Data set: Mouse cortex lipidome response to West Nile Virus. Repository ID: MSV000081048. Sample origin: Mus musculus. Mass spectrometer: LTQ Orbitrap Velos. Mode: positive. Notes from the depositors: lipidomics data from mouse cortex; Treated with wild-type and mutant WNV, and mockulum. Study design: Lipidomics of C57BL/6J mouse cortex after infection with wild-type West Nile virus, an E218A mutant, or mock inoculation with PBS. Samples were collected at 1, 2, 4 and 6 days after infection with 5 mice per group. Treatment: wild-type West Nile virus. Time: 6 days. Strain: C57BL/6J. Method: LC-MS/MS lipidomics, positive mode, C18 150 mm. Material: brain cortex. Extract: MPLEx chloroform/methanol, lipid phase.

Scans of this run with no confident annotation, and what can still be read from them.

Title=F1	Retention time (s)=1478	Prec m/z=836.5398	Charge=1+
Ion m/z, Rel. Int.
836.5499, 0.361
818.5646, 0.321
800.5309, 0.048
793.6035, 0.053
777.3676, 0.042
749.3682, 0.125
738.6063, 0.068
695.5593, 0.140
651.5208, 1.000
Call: C46H79NO10P+; most likely C46H78NO10P as [M+H]+. No structure assigned. Class: Glycerophospholipids. A better scan would help confirm this. Estimated probability 0.93.
Peak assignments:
695.5593 = C45H75O5+
836.5499 = precursor

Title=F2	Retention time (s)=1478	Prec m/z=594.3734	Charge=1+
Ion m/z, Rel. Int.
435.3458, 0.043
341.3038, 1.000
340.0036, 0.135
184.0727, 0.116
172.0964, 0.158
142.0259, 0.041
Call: A weak lead: PE 24:1;O, C29H56NO9P, [M+H]+. Estimated probability 0.53.
Peak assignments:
142.0259 = C2H9NO4P+
172.0964 = C8H14NO3+
184.0727 = C5H15NO4P+
341.3038 = C21H41O3+
435.3458 = C27H47O4+

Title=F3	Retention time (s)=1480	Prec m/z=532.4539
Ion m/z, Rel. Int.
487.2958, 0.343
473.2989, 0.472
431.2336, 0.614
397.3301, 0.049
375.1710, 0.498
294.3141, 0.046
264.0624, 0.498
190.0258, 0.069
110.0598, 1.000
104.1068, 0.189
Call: Small ions: 110.0598 C6H8NO+, 104.1068 C5H14NO+. Formula: undetermined. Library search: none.

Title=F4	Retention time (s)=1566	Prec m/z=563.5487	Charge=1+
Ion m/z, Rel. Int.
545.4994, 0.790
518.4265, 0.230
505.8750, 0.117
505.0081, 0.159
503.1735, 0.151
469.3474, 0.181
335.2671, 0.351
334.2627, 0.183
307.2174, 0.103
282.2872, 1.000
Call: Ion formula probably C36H71N2O2+. This ion alone may not settle the call.

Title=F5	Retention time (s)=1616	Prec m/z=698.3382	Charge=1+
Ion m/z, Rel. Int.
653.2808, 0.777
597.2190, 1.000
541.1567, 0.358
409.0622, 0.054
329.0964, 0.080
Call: Neutral losses: C2H7N to 653.2808. Candidate ion formulas, none certain: C34H52NO14+, score 0.09. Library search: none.

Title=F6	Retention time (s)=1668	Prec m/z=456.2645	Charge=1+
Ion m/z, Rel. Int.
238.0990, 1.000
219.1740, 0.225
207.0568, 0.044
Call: Candidate ion formulas, none certain: C27H39NO3P+, score 0.22. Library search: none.

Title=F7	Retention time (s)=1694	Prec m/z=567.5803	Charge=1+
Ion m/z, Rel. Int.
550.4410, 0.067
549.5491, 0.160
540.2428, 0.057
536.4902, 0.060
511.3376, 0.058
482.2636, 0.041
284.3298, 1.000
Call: Ion formula probably C36H75N2O2+. Estimated probability 0.55.
Peak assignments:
284.3298 = C19H42N+

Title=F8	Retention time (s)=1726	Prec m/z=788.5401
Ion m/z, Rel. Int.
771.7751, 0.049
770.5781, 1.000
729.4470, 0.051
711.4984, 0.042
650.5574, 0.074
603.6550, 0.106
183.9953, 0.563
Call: Ion formula probably C42H79NO10P+. Some main peaks are unassigned, so the spectrum may be mixed.

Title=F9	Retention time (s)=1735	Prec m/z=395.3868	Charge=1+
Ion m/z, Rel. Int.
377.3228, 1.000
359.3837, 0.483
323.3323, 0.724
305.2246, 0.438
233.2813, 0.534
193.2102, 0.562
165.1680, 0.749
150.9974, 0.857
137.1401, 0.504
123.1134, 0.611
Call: The ion is C26H51O2+. A better scan would help confirm this. Some main peaks are unassigned, so the spectrum may be mixed.

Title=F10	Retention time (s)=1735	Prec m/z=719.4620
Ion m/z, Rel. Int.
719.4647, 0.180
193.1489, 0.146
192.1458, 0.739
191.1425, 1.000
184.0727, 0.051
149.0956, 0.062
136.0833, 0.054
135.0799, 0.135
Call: Tentatively Antioxidant TH-1790, Cc1cc(C(C)(C)C)c(O)c(C)c1Cn1c(=O)n(Cc2c(C)cc(C(C)(C)C)c(O)c2C)c(=O)n(Cc2c(C)cc(C(C)(C)C)c(O)c2C)c1=O (C42H57N3O6, [M+NH4]+). The selected precursor is its M+2 isotope peak. Estimated probability 0.52.

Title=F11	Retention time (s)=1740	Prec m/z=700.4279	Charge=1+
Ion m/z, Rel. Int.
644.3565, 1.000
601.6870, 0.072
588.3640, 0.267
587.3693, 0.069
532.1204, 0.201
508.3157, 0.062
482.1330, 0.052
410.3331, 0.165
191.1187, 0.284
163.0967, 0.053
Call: Ion formula probably C42H58N3O6+. This ion alone may not settle the call.

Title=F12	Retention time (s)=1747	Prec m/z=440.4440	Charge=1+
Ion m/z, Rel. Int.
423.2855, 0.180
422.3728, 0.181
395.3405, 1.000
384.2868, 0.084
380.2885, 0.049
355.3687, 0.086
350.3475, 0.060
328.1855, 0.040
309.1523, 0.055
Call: Ion formula probably C28H58NO2+. Some main peaks are unassigned, so the spectrum may be mixed.

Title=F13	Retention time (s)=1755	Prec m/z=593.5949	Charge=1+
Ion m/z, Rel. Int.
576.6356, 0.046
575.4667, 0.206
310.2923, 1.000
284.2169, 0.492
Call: The ion is C38H77N2O2+. A better scan would help confirm this. Some main peaks are unassigned, so the spectrum may be mixed.

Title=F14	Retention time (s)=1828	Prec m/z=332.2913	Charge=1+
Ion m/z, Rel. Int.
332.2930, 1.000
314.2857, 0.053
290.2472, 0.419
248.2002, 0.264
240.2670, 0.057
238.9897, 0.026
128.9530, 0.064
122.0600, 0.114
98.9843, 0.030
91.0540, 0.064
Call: Ion formula probably C22H38NO+. Estimated probability 0.67.
Peak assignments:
91.0540 = C7H7+
122.0600 = C7H8NO+
240.2670 = C16H34N+
248.2002 = C16H26NO+
290.2472 = C19H32NO+
332.2930 = precursor

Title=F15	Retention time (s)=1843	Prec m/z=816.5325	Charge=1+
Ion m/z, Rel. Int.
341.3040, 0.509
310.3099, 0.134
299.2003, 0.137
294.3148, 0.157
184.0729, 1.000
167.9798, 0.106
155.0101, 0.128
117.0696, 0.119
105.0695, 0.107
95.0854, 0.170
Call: Small ions: 117.0696 C9H9+, 105.0695 C8H9+, 95.0854 C7H11+. Formula: undetermined. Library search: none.
